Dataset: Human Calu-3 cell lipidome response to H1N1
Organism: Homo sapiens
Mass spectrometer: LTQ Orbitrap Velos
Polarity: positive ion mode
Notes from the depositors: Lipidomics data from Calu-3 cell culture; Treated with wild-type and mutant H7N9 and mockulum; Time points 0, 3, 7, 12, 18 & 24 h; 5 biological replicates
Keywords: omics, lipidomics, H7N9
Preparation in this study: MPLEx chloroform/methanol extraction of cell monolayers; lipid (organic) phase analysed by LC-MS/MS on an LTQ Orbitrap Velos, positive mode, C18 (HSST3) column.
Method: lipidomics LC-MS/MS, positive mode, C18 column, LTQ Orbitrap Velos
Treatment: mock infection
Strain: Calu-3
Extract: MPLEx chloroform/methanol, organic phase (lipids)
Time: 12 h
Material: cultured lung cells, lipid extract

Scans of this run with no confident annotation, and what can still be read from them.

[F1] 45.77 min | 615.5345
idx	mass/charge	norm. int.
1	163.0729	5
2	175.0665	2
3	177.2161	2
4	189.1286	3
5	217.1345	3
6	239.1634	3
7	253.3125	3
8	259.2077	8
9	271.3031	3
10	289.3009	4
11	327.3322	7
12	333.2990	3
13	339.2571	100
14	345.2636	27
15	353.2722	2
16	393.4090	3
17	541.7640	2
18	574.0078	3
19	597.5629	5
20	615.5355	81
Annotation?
Composition C40H71O4+; not identified further. A better scan would help confirm this. Some main peaks are unassigned, so the spectrum may be mixed.

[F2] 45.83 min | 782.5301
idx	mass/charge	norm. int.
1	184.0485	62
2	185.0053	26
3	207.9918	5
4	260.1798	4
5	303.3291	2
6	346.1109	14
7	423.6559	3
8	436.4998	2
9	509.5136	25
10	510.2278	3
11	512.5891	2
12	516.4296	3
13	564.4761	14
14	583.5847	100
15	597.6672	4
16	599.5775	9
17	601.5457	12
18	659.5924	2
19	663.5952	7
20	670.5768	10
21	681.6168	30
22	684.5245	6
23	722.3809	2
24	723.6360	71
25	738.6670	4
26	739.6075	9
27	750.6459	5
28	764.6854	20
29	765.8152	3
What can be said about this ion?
Ion formula probably C43H77NO9P+. A better scan would help confirm this.

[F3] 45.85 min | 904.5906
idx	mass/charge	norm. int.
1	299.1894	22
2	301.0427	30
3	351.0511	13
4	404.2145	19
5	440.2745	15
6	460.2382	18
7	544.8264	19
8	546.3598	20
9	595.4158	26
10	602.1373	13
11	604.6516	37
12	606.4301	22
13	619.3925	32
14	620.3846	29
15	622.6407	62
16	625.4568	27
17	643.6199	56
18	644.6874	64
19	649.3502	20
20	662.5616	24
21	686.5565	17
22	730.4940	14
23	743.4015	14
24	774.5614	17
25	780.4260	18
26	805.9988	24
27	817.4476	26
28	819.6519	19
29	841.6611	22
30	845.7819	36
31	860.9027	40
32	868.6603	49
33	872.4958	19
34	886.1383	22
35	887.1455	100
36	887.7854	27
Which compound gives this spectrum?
Ion formula probably C45H88NNaO13P+. This ion alone may not settle the call.

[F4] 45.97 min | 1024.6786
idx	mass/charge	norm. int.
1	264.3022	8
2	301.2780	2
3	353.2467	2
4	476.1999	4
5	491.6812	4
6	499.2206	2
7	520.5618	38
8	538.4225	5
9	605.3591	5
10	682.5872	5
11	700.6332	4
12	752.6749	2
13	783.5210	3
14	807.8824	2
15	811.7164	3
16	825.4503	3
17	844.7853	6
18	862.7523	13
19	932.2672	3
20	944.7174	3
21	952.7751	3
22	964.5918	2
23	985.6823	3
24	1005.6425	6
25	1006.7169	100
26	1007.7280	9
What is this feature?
Ion formula probably C52H98NO18+. A better scan would help confirm this. Some main peaks are unassigned, so the spectrum may be mixed.

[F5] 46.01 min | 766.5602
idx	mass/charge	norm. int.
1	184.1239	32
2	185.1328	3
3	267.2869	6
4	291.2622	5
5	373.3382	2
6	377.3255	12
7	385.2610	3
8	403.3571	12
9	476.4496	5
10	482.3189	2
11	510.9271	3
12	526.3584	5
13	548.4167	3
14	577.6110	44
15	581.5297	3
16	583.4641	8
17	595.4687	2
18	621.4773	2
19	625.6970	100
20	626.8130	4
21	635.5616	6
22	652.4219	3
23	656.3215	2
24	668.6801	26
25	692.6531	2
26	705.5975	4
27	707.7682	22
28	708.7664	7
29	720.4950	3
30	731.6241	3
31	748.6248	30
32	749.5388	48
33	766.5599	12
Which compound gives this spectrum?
Ion formula probably C40H81NO10P+. A better scan would help confirm this. Some main peaks are unassigned, so the spectrum may be mixed.

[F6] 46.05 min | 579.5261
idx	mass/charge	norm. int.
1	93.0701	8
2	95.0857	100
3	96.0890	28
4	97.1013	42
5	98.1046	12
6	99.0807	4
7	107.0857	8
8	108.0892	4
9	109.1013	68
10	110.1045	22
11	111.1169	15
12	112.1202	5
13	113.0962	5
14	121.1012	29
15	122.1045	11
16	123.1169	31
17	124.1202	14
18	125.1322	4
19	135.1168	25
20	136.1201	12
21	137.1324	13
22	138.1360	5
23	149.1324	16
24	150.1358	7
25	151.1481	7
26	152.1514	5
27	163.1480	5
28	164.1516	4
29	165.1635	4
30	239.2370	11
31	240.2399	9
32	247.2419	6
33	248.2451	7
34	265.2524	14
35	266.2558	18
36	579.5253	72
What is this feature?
Ion formula probably C37H69O4+.

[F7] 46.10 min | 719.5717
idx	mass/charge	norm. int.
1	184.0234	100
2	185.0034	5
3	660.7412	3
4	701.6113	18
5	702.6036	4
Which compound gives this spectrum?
Formula candidates: C39H80N2O7P+ 0.09.

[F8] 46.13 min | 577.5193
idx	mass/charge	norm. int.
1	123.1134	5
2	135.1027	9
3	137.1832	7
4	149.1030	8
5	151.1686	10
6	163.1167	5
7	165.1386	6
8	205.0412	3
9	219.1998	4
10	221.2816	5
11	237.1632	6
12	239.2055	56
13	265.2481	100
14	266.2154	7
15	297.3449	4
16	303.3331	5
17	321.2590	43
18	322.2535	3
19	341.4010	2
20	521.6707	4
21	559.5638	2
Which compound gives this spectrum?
Composition C37H69O4+; not identified further. A better scan would help confirm this.

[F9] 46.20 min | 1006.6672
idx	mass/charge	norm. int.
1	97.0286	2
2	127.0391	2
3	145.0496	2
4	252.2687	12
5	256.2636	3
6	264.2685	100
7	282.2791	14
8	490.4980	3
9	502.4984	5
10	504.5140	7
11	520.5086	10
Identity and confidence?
[M+H-H2O]+ of C52H97NO18; a weak lead is iGb3Cer d18:1/16:0, CCCCCCCCCCCCCC=CC(O)C(COC1OC(CO)C(OC2OC(CO)C(O)C(OC3OC(CO)C(O)C(O)C3O)C2O)C(O)C1O)NC(=O)CCCCCCCCCCCCCCC or something close to it. Class: Sphingolipids. Confidence 0.53.
Structure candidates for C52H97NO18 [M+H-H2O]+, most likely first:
- CCCCCCCCCCCCCC=CC(O)C(COC1OC(CO)C(OC2OC(CO)C(OC3OC(CO)C(O)C(O)C3O)C(O)C2O)C(O)C1O)NC(=O)CCCCCCCCCCCCCCC: 24%
- iGb3Cer d18:1/16:0, CCCCCCCCCCCCCC=CC(O)C(COC1OC(CO)C(OC2OC(CO)C(O)C(OC3OC(CO)C(O)C(O)C3O)C2O)C(O)C1O)NC(=O)CCCCCCCCCCCCCCC: 6%
- CCCCCCCCCCCCCC=CC(O)C(COC1OC(COC2OC(COC3OC(CO)C(O)C(O)C3O)C(O)C(O)C2O)C(O)C(O)C1O)NC(=O)CCCCCCCCCCCCCCC: 4%
- other: 66%
Assigned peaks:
- 252.2687: C17H34N+
- 264.2685: C18H34N+
- 282.2791: C18H36NO+
- 502.4984: C34H64NO+
- 504.5140: C34H66NO+

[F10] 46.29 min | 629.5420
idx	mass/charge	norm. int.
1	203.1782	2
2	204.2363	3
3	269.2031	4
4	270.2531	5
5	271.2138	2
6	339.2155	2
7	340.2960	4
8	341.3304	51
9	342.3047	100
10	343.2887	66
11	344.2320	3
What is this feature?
Ion formula probably C41H71O4+. The selected precursor is its M+2 isotope peak.

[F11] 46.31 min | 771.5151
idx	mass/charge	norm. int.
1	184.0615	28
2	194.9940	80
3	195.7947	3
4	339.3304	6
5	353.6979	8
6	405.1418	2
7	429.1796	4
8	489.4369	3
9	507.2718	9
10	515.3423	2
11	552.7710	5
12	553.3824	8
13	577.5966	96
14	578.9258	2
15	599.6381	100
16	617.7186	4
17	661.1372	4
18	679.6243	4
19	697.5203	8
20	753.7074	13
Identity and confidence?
Ion formula probably C40H77NaO10P+. A better scan would help confirm this.

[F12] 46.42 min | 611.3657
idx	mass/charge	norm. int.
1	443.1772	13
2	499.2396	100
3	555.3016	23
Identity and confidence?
Ion formula probably C40H52O3P+. Class: Benzene and substituted derivatives. Confidence 0.66.
Structure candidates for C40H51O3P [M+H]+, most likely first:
- CC(C)(C)c1ccc(OP(Oc2ccc(-c3ccccc3)cc2)Oc2ccc(C(C)(C)C)cc2C(C)(C)C)c(C(C)(C)C)c1 (in silico): 10%
- other: 90%
Assigned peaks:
- 443.1772: C28H28O3P+
- 499.2396: C32H36O3P+
- 555.3016: C36H44O3P+

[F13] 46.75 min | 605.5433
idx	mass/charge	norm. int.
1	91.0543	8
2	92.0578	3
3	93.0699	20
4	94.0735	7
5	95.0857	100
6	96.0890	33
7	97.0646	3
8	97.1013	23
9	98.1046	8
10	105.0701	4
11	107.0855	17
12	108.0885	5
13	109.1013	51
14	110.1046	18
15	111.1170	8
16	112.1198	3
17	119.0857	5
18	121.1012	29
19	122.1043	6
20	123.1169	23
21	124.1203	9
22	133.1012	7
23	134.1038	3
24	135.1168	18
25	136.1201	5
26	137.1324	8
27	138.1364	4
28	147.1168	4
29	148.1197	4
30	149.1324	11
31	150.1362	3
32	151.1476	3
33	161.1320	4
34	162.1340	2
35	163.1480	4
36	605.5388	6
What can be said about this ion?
By mass alone: 149.1324 C11H17+, 137.1324 C10H17+, 135.1168 C10H15+, 133.1012 C10H13+, 123.1169 C9H15+, 121.1012 C9H13+, 111.1170 C8H15+, 109.1013 C8H13+, 107.0855 C8H11+, 97.1013 C7H13+, 95.0857 C7H11+, 93.0699 C7H9+, 91.0543 C7H7+.

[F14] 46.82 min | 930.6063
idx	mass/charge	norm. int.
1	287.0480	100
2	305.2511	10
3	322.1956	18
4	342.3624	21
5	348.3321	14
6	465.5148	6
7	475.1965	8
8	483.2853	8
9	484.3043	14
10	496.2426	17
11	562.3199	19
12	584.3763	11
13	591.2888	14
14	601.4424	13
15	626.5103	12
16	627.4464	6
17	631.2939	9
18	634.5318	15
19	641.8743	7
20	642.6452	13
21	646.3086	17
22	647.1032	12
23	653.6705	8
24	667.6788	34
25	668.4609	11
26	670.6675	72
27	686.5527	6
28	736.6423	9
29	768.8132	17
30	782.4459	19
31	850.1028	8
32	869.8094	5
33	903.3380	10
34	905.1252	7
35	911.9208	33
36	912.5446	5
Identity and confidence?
Ion formula probably C47H90NNaO13P+. This ion alone may not settle the call.

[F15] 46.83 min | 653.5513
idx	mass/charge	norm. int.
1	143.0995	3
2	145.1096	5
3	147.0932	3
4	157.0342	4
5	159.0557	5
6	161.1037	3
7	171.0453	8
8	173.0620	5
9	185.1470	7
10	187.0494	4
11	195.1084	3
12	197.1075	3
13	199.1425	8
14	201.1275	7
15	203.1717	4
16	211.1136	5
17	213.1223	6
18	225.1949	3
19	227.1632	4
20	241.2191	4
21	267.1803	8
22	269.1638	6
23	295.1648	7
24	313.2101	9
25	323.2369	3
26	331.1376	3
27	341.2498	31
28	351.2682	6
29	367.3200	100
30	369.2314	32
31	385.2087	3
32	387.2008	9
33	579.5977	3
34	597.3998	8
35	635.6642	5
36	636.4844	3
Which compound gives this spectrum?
Composition C43H73O4+; not identified further. Class: Glycerolipids. A better scan would help confirm this. Confidence 0.96.
Assigned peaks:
- 201.1275: C14H17O+
- 227.1632: C13H23O3+
- 351.2682: C25H35O+
- 367.3200: C23H43O3+

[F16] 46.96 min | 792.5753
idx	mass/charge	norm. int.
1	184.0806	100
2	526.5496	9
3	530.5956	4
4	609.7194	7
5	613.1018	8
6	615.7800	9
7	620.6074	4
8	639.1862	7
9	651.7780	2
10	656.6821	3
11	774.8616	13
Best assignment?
Ion formula probably C42H83NO10P+.
